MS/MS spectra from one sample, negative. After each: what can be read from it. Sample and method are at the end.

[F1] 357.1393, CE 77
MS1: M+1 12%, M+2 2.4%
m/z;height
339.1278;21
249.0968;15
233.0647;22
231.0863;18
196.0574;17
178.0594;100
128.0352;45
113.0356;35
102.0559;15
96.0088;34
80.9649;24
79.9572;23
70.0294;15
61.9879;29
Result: Losses from the precursor: H2O to 339.1278. Fragments with one fitting formula: 128.0352 C5H6NO3-, 113.0356 C4H5N2O2-, 102.0559 C4H8NO2-, 96.0088 C4H2NO2-, 70.0294 C3H4NO-. RT = 18.5 min

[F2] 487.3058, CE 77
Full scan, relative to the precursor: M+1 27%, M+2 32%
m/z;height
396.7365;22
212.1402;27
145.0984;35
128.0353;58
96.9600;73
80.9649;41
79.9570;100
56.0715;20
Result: Fragments with one fitting formula: 145.0984 C6H13N2O2-, 128.0353 C5H6NO3-. RT = 18.6 min

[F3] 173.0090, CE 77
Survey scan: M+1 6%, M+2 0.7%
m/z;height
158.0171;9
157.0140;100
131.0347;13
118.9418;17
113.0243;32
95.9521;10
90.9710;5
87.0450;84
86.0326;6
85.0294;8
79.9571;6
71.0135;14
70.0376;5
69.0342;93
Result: C6H5O6-; most likely C6H6O6 as [M-H]-. No structure assigned. RT = 18.6 min

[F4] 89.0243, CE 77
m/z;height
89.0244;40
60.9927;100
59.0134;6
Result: C3H5O3-; most likely C3H6O3 as [M-H]-. No structure assigned. The spectrum may be mixed. RT = 18.6 min.
Annotated peaks: 59.0134 C2H3O2- (CH2O lost); 60.9927 CHO3- (C2H4 lost); 89.0244 C3H5O3- (precursor)
Candidates for C3H6O3 [M-H]-, with the chance of each: Methoxyacetic acid, COCC(=O)O: 0.35; oxetane-2,2-diol, OC1(O)CCO1: 0.12; monoethyl carbonate, CCOC(=O)O: 0.07; Lactic acid, CC(O)C(=O)O: 0.07; not listed: 0.39

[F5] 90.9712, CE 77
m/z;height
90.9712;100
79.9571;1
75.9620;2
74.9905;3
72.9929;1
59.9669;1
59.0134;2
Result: Not annotated. RT = 18.7 min

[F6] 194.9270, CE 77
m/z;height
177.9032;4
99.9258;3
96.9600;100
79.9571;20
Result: Likely inorganic or metal-containing ion. RT = 18.7 min

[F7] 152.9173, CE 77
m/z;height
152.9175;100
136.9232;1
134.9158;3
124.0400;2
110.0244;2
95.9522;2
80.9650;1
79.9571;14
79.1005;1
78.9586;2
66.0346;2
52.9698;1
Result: Likely inorganic or metal-containing ion. RT = 18.7 min

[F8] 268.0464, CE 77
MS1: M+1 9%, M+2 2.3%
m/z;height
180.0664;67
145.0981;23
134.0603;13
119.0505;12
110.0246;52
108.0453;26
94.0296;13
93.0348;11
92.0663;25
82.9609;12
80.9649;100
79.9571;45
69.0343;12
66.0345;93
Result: Fragments with one fitting formula: 110.0246 C5H4NO2-, 108.0453 C6H6NO-, 94.0296 C5H4NO-, 93.0348 C6H5O-, 69.0343 C4H5O-, 66.0345 C4H4N-. RT = 18.7 min

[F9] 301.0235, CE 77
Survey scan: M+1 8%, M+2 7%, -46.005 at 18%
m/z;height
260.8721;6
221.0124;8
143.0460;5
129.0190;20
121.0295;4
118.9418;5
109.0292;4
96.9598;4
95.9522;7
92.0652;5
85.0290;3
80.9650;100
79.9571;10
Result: Tentative composition C8H13O10S-. RT = 18.7 min.
Annotated peaks: 80.9650 HO3S-; 96.9598 HO4S-; 109.0292 C6H5O2-; 129.0190 C5H5O4-; 221.0124 C7H9O6S- (CH4O4 lost)

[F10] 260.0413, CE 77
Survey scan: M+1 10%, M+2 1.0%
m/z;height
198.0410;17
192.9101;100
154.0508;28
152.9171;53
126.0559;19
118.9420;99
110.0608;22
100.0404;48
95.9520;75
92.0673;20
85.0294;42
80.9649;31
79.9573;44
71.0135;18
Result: Fragments with one fitting formula: 154.0508 C7H8NO3-, 126.0559 C6H8NO2-, 100.0404 C4H6NO2-, 85.0294 C4H5O2-, 71.0135 C3H3O2-. RT = 18.7 min

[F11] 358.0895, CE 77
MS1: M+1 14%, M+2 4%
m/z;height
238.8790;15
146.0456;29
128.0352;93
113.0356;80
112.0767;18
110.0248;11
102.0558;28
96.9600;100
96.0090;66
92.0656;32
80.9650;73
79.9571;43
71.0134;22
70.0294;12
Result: Candidate ion formulas, none certain: C14H20N3O4S2-, score 0.76. The first would be C14H21N3O4S2 as [M-H]-. Assuming C14H20N3O4S2-: peaks explained: 146.0456 C5H8NO4-, 128.0352 C5H6NO3-, 113.0356 C4H5N2O2-, 112.0767 C6H10NO-, 110.0248 C5H4NO2-, 102.0558 C4H8NO2-, 96.9600 HO4S-, 96.0090 C4H2NO2-, 80.9650 HO3S-, 71.0134 C3H3O2-, 70.0294 C3H4NO-. RT = 18.7 min

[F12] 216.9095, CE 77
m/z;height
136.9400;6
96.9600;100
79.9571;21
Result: Likely inorganic or metal-containing ion. RT = 18.7 min

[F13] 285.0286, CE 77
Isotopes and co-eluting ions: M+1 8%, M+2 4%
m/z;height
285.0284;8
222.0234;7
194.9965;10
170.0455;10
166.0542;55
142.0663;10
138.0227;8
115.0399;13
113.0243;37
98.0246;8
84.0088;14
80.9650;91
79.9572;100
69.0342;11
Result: Fragments with one fitting formula: 115.0399 C5H7O3-, 113.0243 C5H5O3-, 98.0246 C4H4NO2-, 84.0088 C3H2NO2-, 69.0342 C4H5O-. Often a marker: 113.0243 (hexuronic acid or hexose fragment); isomers are possible. RT = 18.7 min

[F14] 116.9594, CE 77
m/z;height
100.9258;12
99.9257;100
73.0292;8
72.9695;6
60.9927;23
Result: Likely inorganic or metal-containing ion. The spectrum may be mixed. RT = 18.8 min

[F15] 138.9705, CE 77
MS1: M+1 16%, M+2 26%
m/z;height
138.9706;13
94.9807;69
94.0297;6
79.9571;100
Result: Losses from the precursor: CO2 to 94.9807. RT = 18.8 min

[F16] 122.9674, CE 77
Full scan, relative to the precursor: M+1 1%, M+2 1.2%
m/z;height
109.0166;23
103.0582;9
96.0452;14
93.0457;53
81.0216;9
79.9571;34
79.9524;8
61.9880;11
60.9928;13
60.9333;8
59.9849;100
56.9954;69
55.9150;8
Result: Unknown. RT = 18.8 min

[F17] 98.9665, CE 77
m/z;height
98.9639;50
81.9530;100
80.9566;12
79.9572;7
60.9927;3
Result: Likely inorganic or metal-containing ion. The spectrum may be mixed. RT = 18.8 min

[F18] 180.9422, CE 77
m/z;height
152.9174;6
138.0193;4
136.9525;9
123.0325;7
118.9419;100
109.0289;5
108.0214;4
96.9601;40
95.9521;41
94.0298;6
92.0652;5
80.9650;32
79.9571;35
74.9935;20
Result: Likely inorganic or metal-containing ion. RT = 18.8 min

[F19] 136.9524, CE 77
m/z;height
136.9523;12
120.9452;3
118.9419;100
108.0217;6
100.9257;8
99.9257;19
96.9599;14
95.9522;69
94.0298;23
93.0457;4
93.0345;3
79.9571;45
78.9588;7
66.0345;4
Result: Likely inorganic or metal-containing ion. The spectrum may be mixed. RT = 18.8 min

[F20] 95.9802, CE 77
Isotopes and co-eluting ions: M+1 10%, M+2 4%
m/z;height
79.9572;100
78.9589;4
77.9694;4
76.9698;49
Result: Likely inorganic or metal-containing ion. RT = 18.9 min

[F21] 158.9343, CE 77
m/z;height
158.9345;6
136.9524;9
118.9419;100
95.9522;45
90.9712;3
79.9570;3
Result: Likely inorganic or metal-containing ion. RT = 18.9 min

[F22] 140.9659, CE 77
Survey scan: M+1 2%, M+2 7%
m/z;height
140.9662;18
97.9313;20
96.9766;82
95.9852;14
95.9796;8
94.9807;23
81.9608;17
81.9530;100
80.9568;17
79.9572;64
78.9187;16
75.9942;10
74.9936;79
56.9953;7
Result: Likely inorganic or metal-containing ion. RT = 18.9 min

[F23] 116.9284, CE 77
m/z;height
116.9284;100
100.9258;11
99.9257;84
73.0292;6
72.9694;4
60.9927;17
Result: Likely inorganic or metal-containing ion. A better scan would help confirm this. RT = 18.9 min

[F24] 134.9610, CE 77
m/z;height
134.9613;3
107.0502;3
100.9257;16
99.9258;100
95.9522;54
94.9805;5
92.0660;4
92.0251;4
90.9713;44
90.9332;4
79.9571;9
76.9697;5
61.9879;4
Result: Likely inorganic or metal-containing ion. RT = 18.9 min

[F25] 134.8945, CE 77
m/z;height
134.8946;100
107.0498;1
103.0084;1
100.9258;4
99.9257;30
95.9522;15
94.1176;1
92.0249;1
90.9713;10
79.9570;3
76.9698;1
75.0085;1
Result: Likely inorganic or metal-containing ion. The spectrum may be mixed. RT = 18.9 min

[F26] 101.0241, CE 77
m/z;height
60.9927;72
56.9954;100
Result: Composition C4H5O3-; not identified further. Possibly formed in the source. Some main peaks are unassigned, so the spectrum may be mixed. The spectrum may be mixed. RT = 19.0 min

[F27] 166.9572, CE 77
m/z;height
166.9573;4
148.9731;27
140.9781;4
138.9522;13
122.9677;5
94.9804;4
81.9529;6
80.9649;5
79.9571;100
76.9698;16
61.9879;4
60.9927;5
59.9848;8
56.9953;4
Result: Likely inorganic or metal-containing ion. RT = 19.0 min

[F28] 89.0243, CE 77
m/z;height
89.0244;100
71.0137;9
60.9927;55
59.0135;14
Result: [M-H]- of C3H6O3; best candidate, uncertain: Dihydroxyacetone, O=C(CO)CO. The spectrum may be mixed. RT = 19.0 min.
Annotated peaks: 59.0135 C2H3O2- (CH2O lost); 60.9927 CHO3- (C2H4 lost); 71.0137 C3H3O2- (H2O lost); 89.0244 C3H5O3- (precursor)
Candidates for C3H6O3 [M-H]-, with the chance of each: Dihydroxyacetone, O=C(CO)CO: 0.53; Lactic acid, CC(O)C(=O)O: 0.15; 3-hydroxypropionic acid, O=C(O)CCO: 0.07; not listed: 0.25

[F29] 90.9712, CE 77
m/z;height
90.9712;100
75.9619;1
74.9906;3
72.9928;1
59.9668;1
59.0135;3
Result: Unassigned. RT = 19.0 min

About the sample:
Species named by the depositors: Mus musculus
Mass spectrometer: Thermo Q Exactive Orbitrap
Sample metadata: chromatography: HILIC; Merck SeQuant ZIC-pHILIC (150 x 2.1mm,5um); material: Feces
Study: Human to mouse microbiota transfer model demonstrates disease-modifying effects of the short-chain fatty acid biotherapy modified microbiota
Accession: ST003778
